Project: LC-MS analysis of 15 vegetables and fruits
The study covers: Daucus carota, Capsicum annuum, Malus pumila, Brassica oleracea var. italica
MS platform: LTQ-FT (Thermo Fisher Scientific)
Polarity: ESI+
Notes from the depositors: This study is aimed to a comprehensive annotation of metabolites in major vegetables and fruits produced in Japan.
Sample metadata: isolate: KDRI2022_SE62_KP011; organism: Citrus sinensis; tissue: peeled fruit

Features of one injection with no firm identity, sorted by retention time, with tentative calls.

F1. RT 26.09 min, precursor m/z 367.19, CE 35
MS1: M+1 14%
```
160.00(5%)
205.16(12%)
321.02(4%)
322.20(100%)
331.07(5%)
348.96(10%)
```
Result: Tentative composition C18H27N2O6+. The call may need more than this one scan.

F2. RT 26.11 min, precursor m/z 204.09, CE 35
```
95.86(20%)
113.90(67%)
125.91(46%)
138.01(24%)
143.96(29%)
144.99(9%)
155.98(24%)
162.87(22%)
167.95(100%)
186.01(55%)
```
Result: Tentative composition C8H14NO5+. The call may need more than this one scan.

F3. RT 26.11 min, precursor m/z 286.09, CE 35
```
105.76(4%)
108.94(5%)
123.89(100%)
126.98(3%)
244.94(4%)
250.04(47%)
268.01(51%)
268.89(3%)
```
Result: Tentative composition C12H16NO7+. The call may need more than this one scan.

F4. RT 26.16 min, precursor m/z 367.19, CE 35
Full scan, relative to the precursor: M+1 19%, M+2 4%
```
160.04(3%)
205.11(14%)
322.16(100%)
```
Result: Tentative composition C18H27N2O6+. The call may need more than this one scan.

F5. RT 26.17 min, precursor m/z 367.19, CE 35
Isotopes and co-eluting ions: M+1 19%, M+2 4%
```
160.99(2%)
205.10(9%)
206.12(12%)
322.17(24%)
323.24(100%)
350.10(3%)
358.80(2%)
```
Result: Tentative composition C18H27N2O6+. The call may need more than this one scan.

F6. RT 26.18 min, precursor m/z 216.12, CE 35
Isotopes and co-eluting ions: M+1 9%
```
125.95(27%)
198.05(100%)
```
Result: Tentative composition C10H18NO4+. The call may need more than this one scan.

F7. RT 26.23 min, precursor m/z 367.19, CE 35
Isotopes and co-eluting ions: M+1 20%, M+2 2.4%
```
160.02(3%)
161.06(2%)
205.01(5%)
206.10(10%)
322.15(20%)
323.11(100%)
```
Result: Tentative composition C18H27N2O6+. The call may need more than this one scan.

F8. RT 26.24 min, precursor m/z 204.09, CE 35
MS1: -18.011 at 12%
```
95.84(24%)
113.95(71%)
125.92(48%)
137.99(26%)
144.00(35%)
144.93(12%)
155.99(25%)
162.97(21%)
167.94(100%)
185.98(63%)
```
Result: Tentative composition C8H14NO5+. The call may need more than this one scan.

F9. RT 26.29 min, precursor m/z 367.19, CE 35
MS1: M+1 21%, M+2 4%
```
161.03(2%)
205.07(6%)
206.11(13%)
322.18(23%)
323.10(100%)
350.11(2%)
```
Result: Tentative composition C18H27N2O6+. The call may need more than this one scan.

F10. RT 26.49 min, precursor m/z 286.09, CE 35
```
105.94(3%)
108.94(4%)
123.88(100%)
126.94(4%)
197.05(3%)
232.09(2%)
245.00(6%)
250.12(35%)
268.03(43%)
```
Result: Tentative composition C12H16NO7+. The call may need more than this one scan.

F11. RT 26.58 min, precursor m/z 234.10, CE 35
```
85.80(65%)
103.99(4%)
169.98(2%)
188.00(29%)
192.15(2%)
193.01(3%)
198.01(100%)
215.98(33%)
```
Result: Tentative composition C9H16NO6+. The call may need more than this one scan.

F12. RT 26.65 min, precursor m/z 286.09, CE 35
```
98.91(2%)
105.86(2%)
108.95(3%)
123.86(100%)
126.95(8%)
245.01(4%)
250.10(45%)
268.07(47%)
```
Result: Tentative composition C12H16NO7+. The call may need more than this one scan.

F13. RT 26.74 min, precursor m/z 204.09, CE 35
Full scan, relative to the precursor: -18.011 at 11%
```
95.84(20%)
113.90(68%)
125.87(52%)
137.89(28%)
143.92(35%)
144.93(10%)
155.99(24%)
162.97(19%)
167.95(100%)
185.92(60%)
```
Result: Tentative composition C8H14NO5+. The call may need more than this one scan.

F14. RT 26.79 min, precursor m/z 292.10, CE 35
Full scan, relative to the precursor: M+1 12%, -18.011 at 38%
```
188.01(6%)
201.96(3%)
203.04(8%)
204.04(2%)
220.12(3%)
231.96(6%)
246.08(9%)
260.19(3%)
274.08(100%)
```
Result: Tentative composition C11H18NO8+. The call may need more than this one scan.

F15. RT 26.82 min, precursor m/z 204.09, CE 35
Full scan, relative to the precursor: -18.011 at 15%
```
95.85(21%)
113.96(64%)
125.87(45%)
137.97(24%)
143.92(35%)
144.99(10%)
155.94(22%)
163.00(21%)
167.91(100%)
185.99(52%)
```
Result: Tentative composition C8H14NO5+. The call may need more than this one scan.

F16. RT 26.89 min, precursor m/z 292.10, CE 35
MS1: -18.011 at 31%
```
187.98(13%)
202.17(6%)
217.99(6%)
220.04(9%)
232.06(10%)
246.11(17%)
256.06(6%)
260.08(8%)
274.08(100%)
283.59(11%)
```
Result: Tentative composition C11H18NO8+. The call may need more than this one scan.

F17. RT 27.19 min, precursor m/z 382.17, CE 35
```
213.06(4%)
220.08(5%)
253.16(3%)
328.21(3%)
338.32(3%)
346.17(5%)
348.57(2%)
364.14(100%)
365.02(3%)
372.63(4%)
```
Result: Tentative composition C15H28NO10+. The call may need more than this one scan.

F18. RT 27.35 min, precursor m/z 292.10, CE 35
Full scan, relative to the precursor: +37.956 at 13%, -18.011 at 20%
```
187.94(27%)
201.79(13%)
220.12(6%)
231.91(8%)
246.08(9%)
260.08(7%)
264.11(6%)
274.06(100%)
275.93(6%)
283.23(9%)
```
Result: Tentative composition C11H18NO8+. The call may need more than this one scan.

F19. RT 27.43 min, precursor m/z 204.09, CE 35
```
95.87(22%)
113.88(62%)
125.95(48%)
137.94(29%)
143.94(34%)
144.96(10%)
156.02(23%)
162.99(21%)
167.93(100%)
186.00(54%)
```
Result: Tentative composition C8H14NO5+. The call may need more than this one scan.

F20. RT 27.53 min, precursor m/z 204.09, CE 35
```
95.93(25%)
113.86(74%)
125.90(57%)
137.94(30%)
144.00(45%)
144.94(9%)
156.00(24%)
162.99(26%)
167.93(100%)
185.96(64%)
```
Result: Tentative composition C8H14NO5+. The call may need more than this one scan.

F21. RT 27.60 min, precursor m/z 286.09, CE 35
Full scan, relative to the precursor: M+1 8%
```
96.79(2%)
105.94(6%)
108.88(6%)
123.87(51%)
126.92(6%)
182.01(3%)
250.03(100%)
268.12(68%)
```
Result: Tentative composition C12H16NO7+. The call may need more than this one scan.

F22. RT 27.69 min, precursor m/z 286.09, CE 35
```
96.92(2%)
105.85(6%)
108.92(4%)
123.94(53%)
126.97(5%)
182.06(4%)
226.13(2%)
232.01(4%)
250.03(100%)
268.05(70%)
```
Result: Tentative composition C12H16NO7+. The call may need more than this one scan.

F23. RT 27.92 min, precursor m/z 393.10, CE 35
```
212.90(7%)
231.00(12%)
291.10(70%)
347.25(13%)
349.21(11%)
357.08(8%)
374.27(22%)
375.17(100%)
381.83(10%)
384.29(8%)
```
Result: Tentative composition C15H21O12+. The call may need more than this one scan.

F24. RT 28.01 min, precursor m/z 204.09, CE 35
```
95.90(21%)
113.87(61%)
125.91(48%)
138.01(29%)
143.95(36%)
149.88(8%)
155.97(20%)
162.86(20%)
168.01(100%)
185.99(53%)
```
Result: Tentative composition C8H14NO5+. The call may need more than this one scan.

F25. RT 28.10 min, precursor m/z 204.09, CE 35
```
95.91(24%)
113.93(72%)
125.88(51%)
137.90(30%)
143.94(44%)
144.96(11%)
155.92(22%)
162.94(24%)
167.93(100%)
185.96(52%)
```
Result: Tentative composition C8H14NO5+. The call may need more than this one scan.

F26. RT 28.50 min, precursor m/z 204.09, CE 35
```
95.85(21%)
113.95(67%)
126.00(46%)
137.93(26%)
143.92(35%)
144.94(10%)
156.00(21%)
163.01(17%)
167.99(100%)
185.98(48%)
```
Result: Tentative composition C8H14NO5+. The call may need more than this one scan.

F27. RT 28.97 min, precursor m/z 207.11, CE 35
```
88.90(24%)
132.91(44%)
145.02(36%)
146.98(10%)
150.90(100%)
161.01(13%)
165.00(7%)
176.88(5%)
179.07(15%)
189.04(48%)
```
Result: Tentative composition C11H15N2O2+. The call may need more than this one scan.

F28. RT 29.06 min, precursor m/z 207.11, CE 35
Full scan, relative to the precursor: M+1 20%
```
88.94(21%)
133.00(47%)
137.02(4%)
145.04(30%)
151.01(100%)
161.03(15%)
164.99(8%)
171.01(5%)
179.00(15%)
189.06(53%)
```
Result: Tentative composition C11H15N2O2+. The call may need more than this one scan.

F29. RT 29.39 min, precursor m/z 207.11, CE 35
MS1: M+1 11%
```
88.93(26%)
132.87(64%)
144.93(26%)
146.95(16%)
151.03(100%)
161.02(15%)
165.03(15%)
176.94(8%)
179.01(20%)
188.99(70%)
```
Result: Tentative composition C11H15N2O2+. The call may need more than this one scan.

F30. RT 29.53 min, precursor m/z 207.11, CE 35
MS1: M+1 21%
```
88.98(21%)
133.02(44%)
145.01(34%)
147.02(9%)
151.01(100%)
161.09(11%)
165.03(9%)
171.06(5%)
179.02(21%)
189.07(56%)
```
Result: Tentative composition C11H15N2O2+. The call may need more than this one scan.

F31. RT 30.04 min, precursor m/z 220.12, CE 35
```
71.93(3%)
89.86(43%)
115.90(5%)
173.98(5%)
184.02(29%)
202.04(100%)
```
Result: Tentative composition C9H18NO5+. The call may need more than this one scan.

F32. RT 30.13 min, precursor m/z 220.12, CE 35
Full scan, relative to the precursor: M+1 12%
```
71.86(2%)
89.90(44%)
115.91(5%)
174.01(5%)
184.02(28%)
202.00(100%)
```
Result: Tentative composition C9H18NO5+. The call may need more than this one scan.

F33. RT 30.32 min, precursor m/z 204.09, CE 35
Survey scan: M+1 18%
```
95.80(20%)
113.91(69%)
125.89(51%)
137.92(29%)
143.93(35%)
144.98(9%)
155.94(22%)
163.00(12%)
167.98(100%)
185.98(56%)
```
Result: Tentative composition C8H14NO5+. The call may need more than this one scan.

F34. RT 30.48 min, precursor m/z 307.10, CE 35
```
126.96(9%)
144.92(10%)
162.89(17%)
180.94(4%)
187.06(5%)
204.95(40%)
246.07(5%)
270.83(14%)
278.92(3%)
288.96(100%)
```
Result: Tentative composition C12H19O9+. The call may need more than this one scan.
